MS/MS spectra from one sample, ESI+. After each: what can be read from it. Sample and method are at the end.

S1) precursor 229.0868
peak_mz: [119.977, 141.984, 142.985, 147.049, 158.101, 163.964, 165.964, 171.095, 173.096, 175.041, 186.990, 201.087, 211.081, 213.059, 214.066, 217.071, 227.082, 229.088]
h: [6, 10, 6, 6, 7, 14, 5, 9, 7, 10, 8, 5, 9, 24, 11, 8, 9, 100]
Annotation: Best ion formula, uncertain: C14H13O3+. It comes off at 13.3 min.

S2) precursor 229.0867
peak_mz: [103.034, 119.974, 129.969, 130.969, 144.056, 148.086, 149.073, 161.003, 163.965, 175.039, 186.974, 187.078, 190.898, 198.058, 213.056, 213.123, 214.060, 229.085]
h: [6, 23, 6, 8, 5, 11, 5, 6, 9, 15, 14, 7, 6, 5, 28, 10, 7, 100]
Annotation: Best ion formula, uncertain: C14H13O3+. It comes off at 13.3 min.

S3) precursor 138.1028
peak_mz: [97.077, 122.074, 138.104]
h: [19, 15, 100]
assignment: ["C5H9N2+ (loss of C2H3N)", null, "precursor"]
Annotation: Ion formula C7H12N3+; adduct and structure open. A better scan would help confirm this. It comes off at 13.4 min.

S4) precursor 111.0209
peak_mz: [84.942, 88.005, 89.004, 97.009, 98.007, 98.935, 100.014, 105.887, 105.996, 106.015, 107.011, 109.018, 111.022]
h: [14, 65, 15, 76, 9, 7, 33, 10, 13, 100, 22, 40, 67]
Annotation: Best ion formula, uncertain: C2H8O3P+. A better scan would help confirm this. It comes off at 13.7 min.

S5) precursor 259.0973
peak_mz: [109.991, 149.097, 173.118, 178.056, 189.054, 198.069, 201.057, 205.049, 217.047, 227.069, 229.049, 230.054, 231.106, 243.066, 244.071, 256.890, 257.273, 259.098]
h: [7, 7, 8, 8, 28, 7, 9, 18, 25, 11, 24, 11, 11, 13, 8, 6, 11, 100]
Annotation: Ion formula C15H15O4+; adduct and structure open. It comes off at 13.0 min.

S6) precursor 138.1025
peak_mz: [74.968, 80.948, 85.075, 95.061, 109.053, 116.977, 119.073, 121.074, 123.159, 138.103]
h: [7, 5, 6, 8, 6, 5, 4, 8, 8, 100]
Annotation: Ion C7H12N3+, likely [M+H]+ of C7H11N3; structure open. It comes off at 13.6 min.

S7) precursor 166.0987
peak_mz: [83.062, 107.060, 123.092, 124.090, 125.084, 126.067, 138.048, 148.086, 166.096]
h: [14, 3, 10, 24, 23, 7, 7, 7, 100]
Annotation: Losses from the precursor: HNCO to 123.092. By mass alone: 123.092 C7H11N2+, 83.062 C4H7N2+. It comes off at 13.7 min.

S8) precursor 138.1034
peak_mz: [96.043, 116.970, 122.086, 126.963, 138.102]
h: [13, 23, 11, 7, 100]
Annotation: Best ion formula, uncertain: C7H12N3+. A better scan would help confirm this. It comes off at 13.4 min.

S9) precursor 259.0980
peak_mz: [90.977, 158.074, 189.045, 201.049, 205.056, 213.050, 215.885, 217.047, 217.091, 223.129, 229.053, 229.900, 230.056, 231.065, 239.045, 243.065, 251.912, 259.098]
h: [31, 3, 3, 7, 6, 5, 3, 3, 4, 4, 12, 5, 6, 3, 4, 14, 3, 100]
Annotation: Ion formula C15H15O4+; adduct and structure open. A better scan would help confirm this. It comes off at 13.6 min.

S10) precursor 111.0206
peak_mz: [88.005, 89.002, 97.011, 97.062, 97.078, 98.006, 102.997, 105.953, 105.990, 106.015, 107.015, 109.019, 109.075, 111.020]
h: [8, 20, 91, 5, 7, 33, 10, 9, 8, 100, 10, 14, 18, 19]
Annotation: Best ion formula, uncertain: C2H8O3P+. A better scan would help confirm this. Much of the strong signal is not assigned to this ion. It comes off at 13.6 min.

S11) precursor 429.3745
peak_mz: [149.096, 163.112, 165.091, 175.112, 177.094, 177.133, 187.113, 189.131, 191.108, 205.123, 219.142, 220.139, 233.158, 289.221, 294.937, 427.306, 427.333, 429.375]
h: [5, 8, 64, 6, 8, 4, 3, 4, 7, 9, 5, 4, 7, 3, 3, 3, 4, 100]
assignment: ["C10H13O+", "C11H15O+", "C10H13O2+", "C12H15O+", null, null, "C13H15O+", null, null, "C13H17O2+", null, null, null, null, null, null, null, "precursor"]
Annotation: Best ion formula, uncertain: C29H49O2+. It comes off at 13.4 min.

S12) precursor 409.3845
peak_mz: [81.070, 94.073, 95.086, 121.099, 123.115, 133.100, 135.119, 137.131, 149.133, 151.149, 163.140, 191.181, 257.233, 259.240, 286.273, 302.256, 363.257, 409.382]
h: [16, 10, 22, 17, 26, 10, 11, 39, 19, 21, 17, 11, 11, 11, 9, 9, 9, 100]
assignment: ["C6H9+", null, "C7H11+", null, "C9H15+", "C10H13+", null, "C10H17+", "C11H17+", "C11H19+", null, "C14H23+", null, "C19H31+ (loss of C11H18)", null, null, null, "precursor"]
Annotation: Ion formula C30H49+; adduct and structure open. A better scan would help confirm this. It comes off at 13.0 min.

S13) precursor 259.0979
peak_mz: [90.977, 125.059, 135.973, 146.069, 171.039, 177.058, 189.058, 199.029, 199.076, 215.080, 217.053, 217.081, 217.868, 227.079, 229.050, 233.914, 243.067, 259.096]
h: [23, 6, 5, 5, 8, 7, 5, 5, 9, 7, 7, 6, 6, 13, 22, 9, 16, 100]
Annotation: Ion formula C15H15O4+; adduct and structure open. A better scan would help confirm this. It comes off at 13.5 min.

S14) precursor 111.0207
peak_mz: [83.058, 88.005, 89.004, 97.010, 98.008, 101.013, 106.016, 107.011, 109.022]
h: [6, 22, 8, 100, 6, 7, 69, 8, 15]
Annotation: Best ion formula, uncertain: C2H8O3P+. A better scan would help confirm this. Much of the strong signal is not assigned to this ion. It comes off at 13.7 min.

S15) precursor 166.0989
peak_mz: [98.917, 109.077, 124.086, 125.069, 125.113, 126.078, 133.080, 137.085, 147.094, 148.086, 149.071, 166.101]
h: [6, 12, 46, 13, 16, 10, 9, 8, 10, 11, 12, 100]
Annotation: Losses from the precursor: NH3 to 149.071. By mass alone: 109.077 C6H9N2+. It comes off at 13.1 min.

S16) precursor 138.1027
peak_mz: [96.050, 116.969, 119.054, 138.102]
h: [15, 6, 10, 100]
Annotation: Best ion formula, uncertain: C7H12N3+. It comes off at 13.6 min.

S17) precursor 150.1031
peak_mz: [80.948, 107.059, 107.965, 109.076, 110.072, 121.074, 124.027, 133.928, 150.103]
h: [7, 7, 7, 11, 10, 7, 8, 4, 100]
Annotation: Best ion formula, uncertain: C8H12N3+. A better scan would help confirm this. It comes off at 13.2 min.

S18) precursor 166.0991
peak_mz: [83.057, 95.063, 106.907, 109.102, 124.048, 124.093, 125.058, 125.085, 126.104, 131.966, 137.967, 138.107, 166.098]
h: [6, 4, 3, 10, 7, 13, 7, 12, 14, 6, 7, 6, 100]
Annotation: Best ion formula, uncertain: C8H12N3O+. A better scan would help confirm this. It comes off at 13.0 min.

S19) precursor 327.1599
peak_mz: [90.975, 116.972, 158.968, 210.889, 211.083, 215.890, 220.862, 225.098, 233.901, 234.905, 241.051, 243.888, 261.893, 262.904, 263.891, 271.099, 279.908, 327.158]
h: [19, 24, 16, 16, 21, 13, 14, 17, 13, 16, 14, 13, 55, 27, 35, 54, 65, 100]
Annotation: Best ion formula, uncertain: C20H23O4+. A better scan would help confirm this. Much of the strong signal is not assigned to this ion. It comes off at 13.1 min.

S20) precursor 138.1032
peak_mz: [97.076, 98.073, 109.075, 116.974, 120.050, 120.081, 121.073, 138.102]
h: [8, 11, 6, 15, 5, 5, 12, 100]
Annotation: Ion formula C7H12N3+; adduct and structure open. A better scan would help confirm this. It comes off at 13.6 min.

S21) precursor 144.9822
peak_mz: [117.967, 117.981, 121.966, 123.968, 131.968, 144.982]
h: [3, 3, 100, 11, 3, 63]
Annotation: Likely inorganic or metal-containing ion. It comes off at 13.4 min.

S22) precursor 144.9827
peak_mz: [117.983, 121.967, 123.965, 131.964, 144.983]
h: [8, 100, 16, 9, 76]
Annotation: Likely inorganic or metal-containing ion. It comes off at 13.5 min.

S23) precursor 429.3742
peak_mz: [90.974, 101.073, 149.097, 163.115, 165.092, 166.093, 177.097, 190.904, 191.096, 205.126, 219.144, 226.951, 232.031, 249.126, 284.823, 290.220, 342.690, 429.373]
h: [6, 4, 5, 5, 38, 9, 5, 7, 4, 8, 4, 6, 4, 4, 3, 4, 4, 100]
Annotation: Ion formula C29H49O2+; adduct and structure open. A better scan would help confirm this. It comes off at 13.4 min.

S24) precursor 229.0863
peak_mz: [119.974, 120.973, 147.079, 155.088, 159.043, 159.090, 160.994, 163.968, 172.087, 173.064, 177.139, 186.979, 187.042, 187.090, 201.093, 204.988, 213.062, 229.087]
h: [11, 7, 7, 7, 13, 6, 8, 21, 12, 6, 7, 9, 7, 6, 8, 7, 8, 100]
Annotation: Best ion formula, uncertain: C14H13O3+. It comes off at 13.3 min.

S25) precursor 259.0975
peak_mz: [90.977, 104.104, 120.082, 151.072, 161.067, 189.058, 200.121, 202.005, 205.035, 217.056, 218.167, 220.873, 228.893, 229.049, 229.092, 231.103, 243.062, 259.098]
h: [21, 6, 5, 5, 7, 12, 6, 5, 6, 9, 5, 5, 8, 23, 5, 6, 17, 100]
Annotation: Losses from the precursor: CO to 231.103. It comes off at 13.5 min.

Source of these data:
Source: Citrus sinensis
Mass spectrometer: maXis 4G
Study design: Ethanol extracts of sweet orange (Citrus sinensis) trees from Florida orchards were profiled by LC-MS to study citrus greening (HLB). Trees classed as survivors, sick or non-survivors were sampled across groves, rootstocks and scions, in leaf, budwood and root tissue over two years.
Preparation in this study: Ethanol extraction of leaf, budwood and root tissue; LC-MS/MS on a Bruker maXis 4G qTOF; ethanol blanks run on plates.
Strain: Hamlin scion
Material: Leaf
Extract: ethanol
Disease rating: 1
Genotype: rootstock Swingle
Setting: orchard grove
Study: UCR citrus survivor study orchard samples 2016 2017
